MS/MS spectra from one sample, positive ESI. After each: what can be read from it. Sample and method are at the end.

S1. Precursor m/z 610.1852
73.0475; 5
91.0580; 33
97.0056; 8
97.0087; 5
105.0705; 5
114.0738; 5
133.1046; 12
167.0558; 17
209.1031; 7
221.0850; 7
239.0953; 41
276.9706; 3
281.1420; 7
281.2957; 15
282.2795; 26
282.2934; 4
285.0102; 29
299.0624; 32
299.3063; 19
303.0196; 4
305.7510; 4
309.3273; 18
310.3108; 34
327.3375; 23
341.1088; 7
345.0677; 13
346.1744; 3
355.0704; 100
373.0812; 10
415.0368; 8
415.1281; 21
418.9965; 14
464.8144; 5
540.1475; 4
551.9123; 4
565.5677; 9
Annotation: Reads as siloxane background ion. A better scan would help confirm this. Estimated probability 0.93. The spectrum may be mixed. RT 830 s. Energy setting: 27.5.

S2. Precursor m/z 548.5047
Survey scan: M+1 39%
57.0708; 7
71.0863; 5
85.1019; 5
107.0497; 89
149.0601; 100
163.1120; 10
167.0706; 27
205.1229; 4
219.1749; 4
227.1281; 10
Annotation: Likely Irganox 1076, CCCCCCCCCCCCCCCCCCOC(=O)CCc1cc(C(C)(C)C)c(O)c(C(C)(C)C)c1 or a close isomer (C35H62O3, [M+NH4]+). Class: Fatty Acyls. Estimated probability 0.83. RT 831 s. Energy setting: 27.5.
Possible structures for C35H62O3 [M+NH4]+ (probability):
  Irganox 1076, CCCCCCCCCCCCCCCCCCOC(=O)CCc1cc(C(C)(C)C)c(O)c(C(C)(C)C)c1: 0.83
  none of these: 0.17
Peak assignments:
  57.0708 C4H9+
  71.0863 C5H11+
  85.1019 C6H13+
  107.0497 C7H7O+
  149.0601 C9H9O2+
  163.1120 C11H15O+
  167.0706 C9H11O3+
  205.1229 C13H17O2+

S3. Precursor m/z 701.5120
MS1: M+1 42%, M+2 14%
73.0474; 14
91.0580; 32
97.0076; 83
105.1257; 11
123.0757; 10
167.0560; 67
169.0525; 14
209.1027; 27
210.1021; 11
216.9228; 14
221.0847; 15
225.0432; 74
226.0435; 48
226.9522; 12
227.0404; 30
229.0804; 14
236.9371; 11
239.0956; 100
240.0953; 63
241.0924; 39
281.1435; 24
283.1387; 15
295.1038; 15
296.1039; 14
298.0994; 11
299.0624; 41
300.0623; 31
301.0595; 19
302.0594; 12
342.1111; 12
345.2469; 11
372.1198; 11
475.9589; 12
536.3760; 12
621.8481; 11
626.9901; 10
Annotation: Ion formula C41H74KO6+; adduct and structure open. Another ion of the same compound would help confirm this. Much of the strong signal is not assigned to this ion. RT 831 s. Energy setting: 27.5.

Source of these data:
Organism: Homo sapiens
MS platform: Thermo Q Exactive Orbitrap
Preparation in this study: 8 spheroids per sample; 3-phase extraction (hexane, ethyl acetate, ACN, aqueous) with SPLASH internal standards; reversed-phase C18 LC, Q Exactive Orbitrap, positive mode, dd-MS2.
Extract: hexane phase
Strain: TERT-hWA
Treatment: adipogenic differentiation cocktail
Method: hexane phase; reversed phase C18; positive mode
Material: Adipocyte spheroids
Time: day 12
Data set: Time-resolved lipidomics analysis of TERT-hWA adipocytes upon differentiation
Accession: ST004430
